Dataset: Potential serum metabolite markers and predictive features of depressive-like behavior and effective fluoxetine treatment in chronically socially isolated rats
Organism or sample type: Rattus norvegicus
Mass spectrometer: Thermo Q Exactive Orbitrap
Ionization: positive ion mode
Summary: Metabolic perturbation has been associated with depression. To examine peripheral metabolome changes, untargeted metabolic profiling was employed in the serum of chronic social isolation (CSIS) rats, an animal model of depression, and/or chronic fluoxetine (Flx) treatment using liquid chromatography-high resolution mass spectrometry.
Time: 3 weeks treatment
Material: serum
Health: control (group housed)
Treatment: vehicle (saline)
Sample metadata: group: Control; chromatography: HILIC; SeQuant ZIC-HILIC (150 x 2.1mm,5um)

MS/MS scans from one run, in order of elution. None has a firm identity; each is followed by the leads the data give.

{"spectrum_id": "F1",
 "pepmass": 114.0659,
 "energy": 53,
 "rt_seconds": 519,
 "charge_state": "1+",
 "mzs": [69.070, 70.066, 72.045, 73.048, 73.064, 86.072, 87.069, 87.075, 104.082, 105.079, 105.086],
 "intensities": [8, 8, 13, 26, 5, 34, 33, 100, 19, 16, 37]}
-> Ion formula C4H8N3O+; adduct and structure open. A better scan would help confirm this. Much of the strong signal is not assigned to this ion.

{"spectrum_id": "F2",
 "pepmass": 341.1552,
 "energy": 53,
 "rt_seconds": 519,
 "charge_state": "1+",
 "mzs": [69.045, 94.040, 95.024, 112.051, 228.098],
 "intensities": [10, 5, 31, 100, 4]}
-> No confident match or formula.

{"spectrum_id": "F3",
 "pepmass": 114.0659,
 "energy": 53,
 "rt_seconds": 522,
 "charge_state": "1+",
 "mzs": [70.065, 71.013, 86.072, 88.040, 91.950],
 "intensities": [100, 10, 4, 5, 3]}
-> Ion formula C4H8N3O+; adduct and structure open. Possibly formed in the source.

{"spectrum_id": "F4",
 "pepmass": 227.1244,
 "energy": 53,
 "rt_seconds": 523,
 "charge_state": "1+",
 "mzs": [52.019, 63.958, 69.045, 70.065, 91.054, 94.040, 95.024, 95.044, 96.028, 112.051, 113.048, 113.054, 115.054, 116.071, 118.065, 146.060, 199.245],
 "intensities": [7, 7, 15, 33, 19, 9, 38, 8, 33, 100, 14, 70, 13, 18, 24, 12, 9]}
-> Ion formula C8H15N6O2+; adduct and structure open. A better scan would help confirm this.
Peak assignments: 52.019 = C3H2N+ (C5H13N5O2 lost); 69.045 = C3H5N2+ (C5H10N4O2 lost); 70.065 = C4H8N+ (C4H7N5O2 lost); 94.040 = C4H4N3+ (C4H11N3O2 lost); 95.024 = C4H3N2O+ (C4H12N4O lost); 112.051 = C4H6N3O+ (C4H9N3O lost); 116.071 = C5H10NO2+ (C3H5N5 lost)
Possible structures for C4H7N3O [2M+H]+ (probability): Creatinine, CN1CC(=O)NC1=N: 0.30; something else: 0.70

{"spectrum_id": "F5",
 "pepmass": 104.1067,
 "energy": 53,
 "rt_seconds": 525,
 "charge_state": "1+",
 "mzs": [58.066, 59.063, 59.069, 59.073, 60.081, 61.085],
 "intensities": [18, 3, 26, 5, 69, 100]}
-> C5H14NO, seen as [M]+; assigned to Choline, C[N+](C)(C)CCO. Much of the strong signal is not assigned to this ion.

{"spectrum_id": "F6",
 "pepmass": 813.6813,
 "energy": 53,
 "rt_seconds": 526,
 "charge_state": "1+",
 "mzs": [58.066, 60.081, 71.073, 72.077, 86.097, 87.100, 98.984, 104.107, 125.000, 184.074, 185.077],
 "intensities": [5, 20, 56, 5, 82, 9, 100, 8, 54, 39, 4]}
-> [M+H]+ of SM 42:2;O2, C47H93N2O6P. A better scan would help confirm this.
Peak assignments: 58.066 = C3H8N+; 60.081 = C3H10N+; 86.097 = C5H12N+; 98.984 = H4O4P+; 104.107 = C5H14NO+; 125.000 = C2H6O4P+; 184.074 = C5H15NO4P+

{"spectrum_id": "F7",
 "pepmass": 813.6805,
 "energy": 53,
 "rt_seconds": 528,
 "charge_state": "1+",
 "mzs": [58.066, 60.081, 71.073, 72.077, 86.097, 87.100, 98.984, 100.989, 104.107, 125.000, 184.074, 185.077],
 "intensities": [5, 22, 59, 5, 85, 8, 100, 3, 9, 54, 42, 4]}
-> [M+H]+ of SM 42:2;O2, C47H93N2O6P. A better scan would help confirm this.
Peak assignments: 58.066 = C3H8N+; 60.081 = C3H10N+; 86.097 = C5H12N+; 98.984 = H4O4P+; 104.107 = C5H14NO+; 125.000 = C2H6O4P+; 184.074 = C5H15NO4P+

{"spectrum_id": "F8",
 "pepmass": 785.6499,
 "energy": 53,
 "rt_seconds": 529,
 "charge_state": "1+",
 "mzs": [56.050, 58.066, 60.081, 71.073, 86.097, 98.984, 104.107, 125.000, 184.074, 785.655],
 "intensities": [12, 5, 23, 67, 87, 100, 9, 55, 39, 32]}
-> Probably SM 40:2;O2, C45H90N2O6P, as [M]+.
Peak assignments: 56.050 = C3H6N+; 58.066 = C3H8N+; 60.081 = C3H10N+; 86.097 = C5H12N+; 98.984 = H4O4P+; 104.107 = C5H14NO+; 125.000 = C2H6O4P+; 184.074 = C5H15NO4P+; 785.655 = C45H90N2O6P+ (precursor)

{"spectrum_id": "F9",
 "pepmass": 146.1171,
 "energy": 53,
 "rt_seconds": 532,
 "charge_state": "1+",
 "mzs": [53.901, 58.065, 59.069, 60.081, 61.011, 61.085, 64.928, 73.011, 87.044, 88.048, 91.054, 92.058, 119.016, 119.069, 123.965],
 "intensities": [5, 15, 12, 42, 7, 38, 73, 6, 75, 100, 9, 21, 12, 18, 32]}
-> Ion formula C7H16NO2+; adduct and structure open. Much of the strong signal is not assigned to this ion.

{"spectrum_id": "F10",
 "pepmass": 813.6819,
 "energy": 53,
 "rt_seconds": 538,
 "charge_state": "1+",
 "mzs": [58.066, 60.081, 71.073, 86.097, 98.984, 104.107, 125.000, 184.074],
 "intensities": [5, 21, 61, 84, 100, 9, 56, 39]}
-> [M+H]+ of SM 42:2;O2, C47H93N2O6P. A better scan would help confirm this.
Peak assignments: 58.066 = C3H8N+; 60.081 = C3H10N+; 86.097 = C5H12N+; 98.984 = H4O4P+; 104.107 = C5H14NO+; 125.000 = C2H6O4P+; 184.074 = C5H15NO4P+

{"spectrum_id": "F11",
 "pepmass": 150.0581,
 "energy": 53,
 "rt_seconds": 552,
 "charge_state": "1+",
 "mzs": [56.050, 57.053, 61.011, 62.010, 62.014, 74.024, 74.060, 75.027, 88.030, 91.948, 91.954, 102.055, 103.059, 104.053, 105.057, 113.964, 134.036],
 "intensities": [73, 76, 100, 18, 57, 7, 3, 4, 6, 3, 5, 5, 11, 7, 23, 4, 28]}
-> [M+H]+ of C5H11NO2S, probably Methionine, CSCCC(N)C(=O)O. Likely class: Carboxylic acids and derivatives.
Peak assignments: 56.050 = C3H6N+ (C2H6O2S lost); 61.011 = C2H5S+ (C3H7NO2 lost); 74.024 = C2H4NO2+ (C3H8S lost); 75.027 = C3H7S+ (C2H5NO2 lost); 102.055 = C4H8NO2+ (CH4S lost); 104.053 = C4H10NS+ (CH2O2 lost)
Possible structures for C5H11NO2S [M+H]+ (probability): Methionine, CSCCC(N)C(=O)O: 0.85; something else: 0.15

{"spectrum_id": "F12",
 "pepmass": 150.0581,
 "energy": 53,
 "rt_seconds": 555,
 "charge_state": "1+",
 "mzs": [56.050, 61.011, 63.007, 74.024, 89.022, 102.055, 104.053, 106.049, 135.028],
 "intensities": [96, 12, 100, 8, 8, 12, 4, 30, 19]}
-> Ion formula C5H12NO2S+; adduct and structure open. Much of the strong signal is not assigned to this ion.

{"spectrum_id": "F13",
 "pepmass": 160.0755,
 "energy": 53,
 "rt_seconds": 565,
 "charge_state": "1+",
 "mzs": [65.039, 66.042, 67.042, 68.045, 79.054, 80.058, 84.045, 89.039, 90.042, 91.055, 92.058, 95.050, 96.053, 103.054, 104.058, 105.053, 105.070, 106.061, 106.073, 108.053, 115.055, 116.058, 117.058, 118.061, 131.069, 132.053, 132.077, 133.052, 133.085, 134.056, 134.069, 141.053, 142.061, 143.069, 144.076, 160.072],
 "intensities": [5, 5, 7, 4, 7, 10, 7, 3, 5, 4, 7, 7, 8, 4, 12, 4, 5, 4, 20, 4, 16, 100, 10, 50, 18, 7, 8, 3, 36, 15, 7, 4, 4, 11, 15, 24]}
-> Ion formula probably C10H10NO+. A better scan would help confirm this. Much of the strong signal is not assigned to this ion.

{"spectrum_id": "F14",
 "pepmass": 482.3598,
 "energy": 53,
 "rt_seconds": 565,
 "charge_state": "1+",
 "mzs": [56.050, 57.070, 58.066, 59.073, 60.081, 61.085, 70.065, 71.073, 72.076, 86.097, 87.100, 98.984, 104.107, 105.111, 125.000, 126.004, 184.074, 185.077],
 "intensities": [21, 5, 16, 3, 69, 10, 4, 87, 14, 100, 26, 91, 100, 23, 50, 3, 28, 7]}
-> Likely formula C24H52NO6P ([M+H]+, ion C24H53NO6P+).
Peak assignments: 56.050 = C3H6N+; 57.070 = C4H9+; 58.066 = C3H8N+; 60.081 = C3H10N+; 70.065 = C4H8N+; 86.097 = C5H12N+; 98.984 = H4O4P+; 104.107 = C5H14NO+; 125.000 = C2H6O4P+; 184.074 = C5H15NO4P+

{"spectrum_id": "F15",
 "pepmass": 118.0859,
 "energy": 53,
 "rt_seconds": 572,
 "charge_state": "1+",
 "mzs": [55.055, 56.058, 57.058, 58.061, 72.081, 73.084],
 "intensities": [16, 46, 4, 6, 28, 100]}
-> Ion formula C5H12NO2+; adduct and structure open. Much of the strong signal is not assigned to this ion.

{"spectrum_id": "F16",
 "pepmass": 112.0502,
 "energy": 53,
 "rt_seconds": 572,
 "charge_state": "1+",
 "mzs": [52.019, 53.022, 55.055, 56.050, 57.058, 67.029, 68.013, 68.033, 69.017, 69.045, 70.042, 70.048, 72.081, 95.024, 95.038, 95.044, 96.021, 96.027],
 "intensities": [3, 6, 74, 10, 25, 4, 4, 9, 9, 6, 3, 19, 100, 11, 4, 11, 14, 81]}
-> Likely formula C4H5N3O ([M+H]+, ion C4H6N3O+). Much of the strong signal is not assigned to this ion.
